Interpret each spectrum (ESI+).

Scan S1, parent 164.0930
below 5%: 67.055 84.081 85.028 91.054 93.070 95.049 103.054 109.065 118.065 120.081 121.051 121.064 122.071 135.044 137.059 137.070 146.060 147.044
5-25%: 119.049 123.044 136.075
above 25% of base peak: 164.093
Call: Ion formula probably C7H10N5+. It comes off at 0.4 min.

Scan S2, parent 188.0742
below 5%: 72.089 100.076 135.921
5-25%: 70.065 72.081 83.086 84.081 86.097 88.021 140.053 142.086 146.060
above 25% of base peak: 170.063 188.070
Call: Neutral losses: H2O to 170.063. Ranked ion formulas (unconfirmed): C8H14NO2S+ (score 0.63, explains 80%). Under C8H14NO2S+: main product ions: 170.063 C8H12NOS+, 142.086 C7H12NO2+, 140.053 C7H10NS+, 100.076 C5H10NO+, 88.021 C3H6NS+, 86.097 C5H12N+, 84.081 C5H10N+, 83.086 C6H11+, 72.081 C4H10N+, 70.065 C4H8N+. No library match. It comes off at 0.7 min.

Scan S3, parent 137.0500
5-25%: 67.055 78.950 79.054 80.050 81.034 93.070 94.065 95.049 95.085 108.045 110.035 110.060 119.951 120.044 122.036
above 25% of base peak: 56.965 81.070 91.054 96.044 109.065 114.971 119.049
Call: Formula: undetermined. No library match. It comes off at 0.9 min.

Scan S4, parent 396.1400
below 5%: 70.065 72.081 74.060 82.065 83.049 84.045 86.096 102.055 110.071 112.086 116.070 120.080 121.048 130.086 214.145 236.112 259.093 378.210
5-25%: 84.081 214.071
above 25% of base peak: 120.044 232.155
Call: Ranked ion formulas (unconfirmed): C17H22N3O8+ (score 0.52, explains 94%). The first would be C17H21N3O8 as [M+H]+. Under C17H22N3O8+: peaks explained: 214.071 C9H12NO5+, 120.044 C7H6NO+, 84.081 C5H10N+, 70.065 C4H8N+. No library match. It comes off at 0.5 min.

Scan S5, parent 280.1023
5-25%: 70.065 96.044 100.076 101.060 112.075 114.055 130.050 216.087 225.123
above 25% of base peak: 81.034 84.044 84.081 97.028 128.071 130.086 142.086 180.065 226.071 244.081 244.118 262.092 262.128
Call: Likely formula C10H17NO8 ([M+H]+, ion C10H18NO8+). (p = 0.94). It comes off at 0.3 min.
Assigned peaks: 70.065: C4H8N+; 81.034: C5H5O+; 84.044: C4H6NO+; 84.081: C5H10N+; 96.044: C5H6NO+; 97.028: C5H5O2+; 100.076: C5H10NO+; 101.060: C5H9O2+; 112.075: C6H10NO+; 114.055: C5H8NO2+; 128.071: C6H10NO2+; 130.050: C5H8NO3+; 130.086: C6H12NO2+; 142.086: C7H12NO2+; 180.065: C9H10NO3+; 216.087: C9H14NO5+; 226.071: C10H12NO5+; 244.081: C10H14NO6+; 262.092: C10H16NO7+

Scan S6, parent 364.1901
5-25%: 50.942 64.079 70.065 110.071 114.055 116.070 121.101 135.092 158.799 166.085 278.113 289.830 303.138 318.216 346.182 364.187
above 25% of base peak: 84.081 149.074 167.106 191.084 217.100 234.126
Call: By mass alone: 135.092 C8H11N2+, 121.101 C9H13+, 116.070 C5H10NO2+, 114.055 C5H8NO2+, 110.071 C5H8N3+, 84.081 C5H10N+, 70.065 C4H8N+. Commonly read as 84.081 (lysine or pipecolate immonium), though other structures fit. Formula: undetermined. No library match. It comes off at 0.6 min.

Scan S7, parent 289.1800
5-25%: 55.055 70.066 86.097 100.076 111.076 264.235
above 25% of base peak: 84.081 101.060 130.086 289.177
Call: By mass alone: 101.060 C5H9O2+, 100.076 C5H10NO+, 86.097 C5H12N+, 84.081 C5H10N+, 70.066 C4H8N+, 55.055 C4H7+. Commonly read as 86.097 (leucine or isoleucine immonium), 84.081 (lysine or pipecolate immonium), 70.066 (proline immonium), though other structures fit. Formula: undetermined. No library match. It comes off at 0.7 min.

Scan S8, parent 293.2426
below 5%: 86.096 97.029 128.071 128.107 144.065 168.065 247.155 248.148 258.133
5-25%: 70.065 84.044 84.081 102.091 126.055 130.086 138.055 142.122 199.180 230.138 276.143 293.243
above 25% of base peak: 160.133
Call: By mass alone: 160.133 C8H18NO2+, 102.091 C5H12NO+, 84.081 C5H10N+, 84.044 C4H6NO+, 70.065 C4H8N+. Commonly read as 84.081 (lysine or pipecolate immonium), though other structures fit. Ranked ion formulas (unconfirmed): C14H33N2O4+ (score 0.23, explains 80%). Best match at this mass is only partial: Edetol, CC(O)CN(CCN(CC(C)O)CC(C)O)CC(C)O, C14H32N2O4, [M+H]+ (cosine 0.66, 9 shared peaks). It comes off at 0.4 min.

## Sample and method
Species: Mus musculus
Mass spectrometer: Q Exactive
Sample metadata: treatment: BBS (control); extract: methanol-water (1:1); time: surgery; method: C18 reverse phase, positive mode, Q Exactive; sleep: ad libitum; latitude and longitude as deposited: 42.06 N, 87.67 W; strain: C57BL/6N; material: stool
Project: ONR Primary - Stool
Tags: sleep, GNPS, ONR, Stool, Metabolomics
